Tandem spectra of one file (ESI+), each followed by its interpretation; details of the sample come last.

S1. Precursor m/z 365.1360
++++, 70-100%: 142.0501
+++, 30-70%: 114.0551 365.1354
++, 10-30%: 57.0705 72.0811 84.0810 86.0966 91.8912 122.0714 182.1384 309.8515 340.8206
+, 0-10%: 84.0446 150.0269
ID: Low-mass fragments fit 142.0501 C6H8NO3+, 122.0714 C6H8N3+, 114.0551 C5H8NO2+, 86.0966 C5H12N+, 84.0810 C5H10N+, 84.0446 C4H6NO+, 72.0811 C4H10N+, 57.0705 C4H9+. Candidate ion formulas, none certain: C18H17N6O3+, score 0.14. RT 1.2 min.

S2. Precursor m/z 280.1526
++++, 70-100%: 280.1546 [precursor]
+++, 30-70%: 84.0810 [C5H10N+] 180.1022 [C10H14NO2+]
++, 10-30%: 55.0548 [C4H7+] 86.0966 [C5H12N+] 101.0599 [C5H9O2+] 128.1073 [C7H14NO+] 149.0235 [C8H5O3+] 150.1280 [C10H16N+] 155.1182 175.0870 176.0709 [C10H10NO2+] 183.1129 235.1081
ID: Tentative composition C15H22NO4+. RT 1.0 min.

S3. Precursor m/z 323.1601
++++, 70-100%: 102.0915 [C5H12NO+]
+++, 30-70%: 323.1602 [precursor]
++, 10-30%: 70.0655 [C4H8N+] 84.0812 [C5H10N+] 122.0714 130.0864 [C6H12NO2+] 156.0772 208.1083
+, 0-10%: 72.0812 [C4H10N+] 97.0285 [C5H5O2+] 101.0597 [C5H9O2+] 103.0949 110.0716 166.0614
ID: The ion is C16H23N2O5+. A better scan would help confirm this. RT 0.8 min.

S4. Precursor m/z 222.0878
++++, 70-100%: 178.1229
+++, 30-70%: 58.0657 [C3H8N+] 101.0599 [C5H9O2+] 119.0493 [C8H7O+] 134.0603 [C8H8NO+] 222.0878 [precursor]
++, 10-30%: 91.0544 [C7H7+] 93.0700 [C7H9+] 121.0649 [C8H9O+] 146.0638 149.0235 [C8H5O3+] 160.1124 165.0548 [C9H9O3+] 204.0770 [C10H10N3O2+]
ID: Tentative composition C10H12N3O3+. This spectrum alone may not be enough to confirm it. RT 0.8 min.
Possible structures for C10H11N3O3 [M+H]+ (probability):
phorbatopsin B, NC1=NC(=O)C(C(O)c2ccc(O)cc2)N1 12%
not listed 88%

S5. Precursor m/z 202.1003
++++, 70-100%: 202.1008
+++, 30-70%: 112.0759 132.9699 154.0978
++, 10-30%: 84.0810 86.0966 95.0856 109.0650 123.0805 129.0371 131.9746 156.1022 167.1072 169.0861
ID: Precursor loses CH4S to 154.0978. Low-mass fragments fit 154.0978 C7H12N3O+, 123.0805 C8H11O+, 112.0759 C6H10NO+, 109.0650 C7H9O+, 95.0856 C7H11+, 86.0966 C5H12N+, 84.0810 C5H10N+. Commonly read as 86.0966 (leucine or isoleucine immonium), 84.0810 (lysine or pipecolate immonium), though other structures fit. RT 1.0 min.

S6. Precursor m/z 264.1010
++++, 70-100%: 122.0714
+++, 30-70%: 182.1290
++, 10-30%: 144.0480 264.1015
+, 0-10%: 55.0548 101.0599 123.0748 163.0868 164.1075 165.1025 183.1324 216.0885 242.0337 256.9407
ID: Low-mass fragments fit 122.0714 C6H8N3+, 101.0599 C5H9O2+. RT 0.8 min.

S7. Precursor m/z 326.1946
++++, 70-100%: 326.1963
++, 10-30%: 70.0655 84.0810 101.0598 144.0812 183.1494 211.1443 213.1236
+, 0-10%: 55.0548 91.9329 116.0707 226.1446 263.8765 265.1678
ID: Low-mass fragments fit 144.0812 C10H10N+, 116.0707 C5H10NO2+, 101.0598 C5H9O2+, 84.0810 C5H10N+, 70.0655 C4H8N+, 55.0548 C4H7+. Commonly read as 84.0810 (lysine or pipecolate immonium), 70.0655 (proline immonium), though other structures fit. RT 1.2 min.

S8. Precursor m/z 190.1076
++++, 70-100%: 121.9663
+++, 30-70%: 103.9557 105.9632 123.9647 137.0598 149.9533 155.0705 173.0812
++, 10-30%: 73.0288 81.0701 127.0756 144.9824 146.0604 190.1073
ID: Tentative composition C8H16NO4+. Some main peaks are unassigned, so the spectrum may be mixed. RT 1.4 min.

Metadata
Organism: Mus musculus
Acquired on: Q Exactive
Study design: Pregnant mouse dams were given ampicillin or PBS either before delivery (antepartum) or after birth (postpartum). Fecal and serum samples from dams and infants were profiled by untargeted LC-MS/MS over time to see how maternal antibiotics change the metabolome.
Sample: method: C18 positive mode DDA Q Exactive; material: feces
Study: Maternal Infant Mouse Antibiotics
